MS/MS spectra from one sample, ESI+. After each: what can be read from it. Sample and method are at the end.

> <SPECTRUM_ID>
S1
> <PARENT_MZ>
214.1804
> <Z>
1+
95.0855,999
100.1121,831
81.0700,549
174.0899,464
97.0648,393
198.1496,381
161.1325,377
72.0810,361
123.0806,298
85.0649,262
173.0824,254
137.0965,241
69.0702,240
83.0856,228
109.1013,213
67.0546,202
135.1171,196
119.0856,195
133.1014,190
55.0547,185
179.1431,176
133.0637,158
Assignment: Tentative composition C12H24NO2+. (p = 0.86). RT = 7.0 min.
Peak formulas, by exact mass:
- 55.0547 = C4H7+
- 67.0546 = C5H7+
- 69.0702 = C5H9+
- 72.0810 = C4H10N+
- 81.0700 = C6H9+
- 83.0856 = C6H11+
- 85.0649 = C5H9O+
- 95.0855 = C7H11+
- 97.0648 = C6H9O+
- 100.1121 = C6H14N+
- 109.1013 = C8H13+
- 119.0856 = C9H11+ (loss of C3H13NO2)
- 133.1014 = C10H13+ (loss of C2H11NO2)
- 135.1171 = C10H15+ (loss of C2H9NO2)
- 137.0965 = C9H13O+ (loss of C3H11NO)
- 161.1325 = C12H17+ (loss of 2 H2O + NH3)
- 179.1431 = C12H19O+ (loss of H2O + NH3)
- 198.1496 = C11H20NO2+ (loss of CH4)

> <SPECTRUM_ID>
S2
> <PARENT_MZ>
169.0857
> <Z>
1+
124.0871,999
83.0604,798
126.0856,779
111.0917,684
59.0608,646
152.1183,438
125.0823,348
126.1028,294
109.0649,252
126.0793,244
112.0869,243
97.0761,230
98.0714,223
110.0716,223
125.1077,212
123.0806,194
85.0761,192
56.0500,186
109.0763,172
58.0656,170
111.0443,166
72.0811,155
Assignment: Losses from the precursor: HNCO to 126.0793, CH2O2 to 123.0806, C2H4O2 to 109.0649. By mass alone: 124.0871 C6H10N3+, 123.0806 C8H11O+, 112.0869 C5H10N3+, 111.0917 C6H11N2+, 111.0443 C6H7O2+, 110.0716 C5H8N3+, 109.0763 C6H9N2+, 109.0649 C7H9O+, 98.0714 C4H8N3+, 97.0761 C5H9N2+, 59.0608 C2H7N2+. Commonly read as 110.0716 (histidine immonium), though other structures fit. RT = 8.1 min

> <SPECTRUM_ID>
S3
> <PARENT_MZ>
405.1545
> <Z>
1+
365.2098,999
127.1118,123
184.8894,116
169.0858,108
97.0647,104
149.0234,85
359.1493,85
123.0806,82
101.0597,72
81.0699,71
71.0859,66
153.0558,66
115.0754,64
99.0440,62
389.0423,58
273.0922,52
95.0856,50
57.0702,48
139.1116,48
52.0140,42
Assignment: By mass alone: 127.1118 C8H15O+, 123.0806 C8H11O+, 115.0754 C6H11O2+, 101.0597 C5H9O2+, 99.0440 C5H7O2+, 97.0647 C6H9O+, 81.0699 C6H9+, 71.0859 C5H11+. RT = 6.7 min

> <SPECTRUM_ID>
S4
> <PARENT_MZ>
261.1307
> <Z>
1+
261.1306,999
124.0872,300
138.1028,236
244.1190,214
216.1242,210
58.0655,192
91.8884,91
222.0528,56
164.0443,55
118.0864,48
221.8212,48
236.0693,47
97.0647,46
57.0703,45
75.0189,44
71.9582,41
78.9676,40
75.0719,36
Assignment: By mass alone: 138.1028 C7H12N3+, 124.0872 C6H10N3+, 118.0864 C5H12NO2+, 97.0647 C6H9O+, 58.0655 C3H8N+, 57.0703 C4H9+. RT = 8.3 min

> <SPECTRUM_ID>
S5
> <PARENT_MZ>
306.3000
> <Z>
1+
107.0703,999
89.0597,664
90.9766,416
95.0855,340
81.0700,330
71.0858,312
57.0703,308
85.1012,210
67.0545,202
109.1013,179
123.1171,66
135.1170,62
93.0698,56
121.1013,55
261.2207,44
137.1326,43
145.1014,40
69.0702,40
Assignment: [M+NH4]+ of C17H36O3; a weak lead is 2-(2-tridecoxyethoxy)ethanol, CCCCCCCCCCCCCOCCOCCO or something close to it. (p = 0.50). RT = 6.4 min.
Peak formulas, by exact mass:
- 57.0703 = C4H9+
- 67.0545 = C5H7+
- 69.0702 = C5H9+
- 71.0858 = C5H11+
- 81.0700 = C6H9+
- 85.1012 = C6H13+
- 93.0698 = C7H9+
- 95.0855 = C7H11+
- 107.0703 = C4H11O3+
- 109.1013 = C8H13+
- 121.1013 = C9H13+
- 123.1171 = C9H15+
- 135.1170 = C10H15+
- 137.1326 = C10H17+
Possible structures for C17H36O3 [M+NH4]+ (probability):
- 2-(2-tridecoxyethoxy)ethanol, CCCCCCCCCCCCCOCCOCCO (0.39)
- not listed (0.61)

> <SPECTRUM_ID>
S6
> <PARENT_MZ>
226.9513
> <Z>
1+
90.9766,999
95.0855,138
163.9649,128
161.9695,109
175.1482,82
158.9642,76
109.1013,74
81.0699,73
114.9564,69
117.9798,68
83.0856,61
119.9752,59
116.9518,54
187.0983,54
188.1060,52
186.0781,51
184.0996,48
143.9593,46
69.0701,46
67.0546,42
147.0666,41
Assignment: Likely salt cluster ion: C3HO4F3Na3+. (p = 0.93). RT = 7.8 min

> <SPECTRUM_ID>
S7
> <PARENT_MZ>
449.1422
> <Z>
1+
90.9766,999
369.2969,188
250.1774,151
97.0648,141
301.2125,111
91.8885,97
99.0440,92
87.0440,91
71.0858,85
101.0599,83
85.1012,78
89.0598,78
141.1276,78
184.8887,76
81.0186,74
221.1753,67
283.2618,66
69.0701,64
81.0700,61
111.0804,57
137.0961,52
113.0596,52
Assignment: By mass alone: 141.1276 C9H17O+, 137.0961 C9H13O+, 113.0596 C6H9O2+, 111.0804 C7H11O+, 101.0599 C5H9O2+, 99.0440 C5H7O2+, 97.0648 C6H9O+, 89.0598 C4H9O2+, 87.0440 C4H7O2+, 85.1012 C6H13+, 81.0700 C6H9+, 71.0858 C5H11+, 69.0701 C5H9+. RT = 7.0 min

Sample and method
Source: Homo sapiens
MS platform: Q Exactive
Sample: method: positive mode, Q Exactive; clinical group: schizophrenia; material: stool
Title: Schizophrenia and aging study
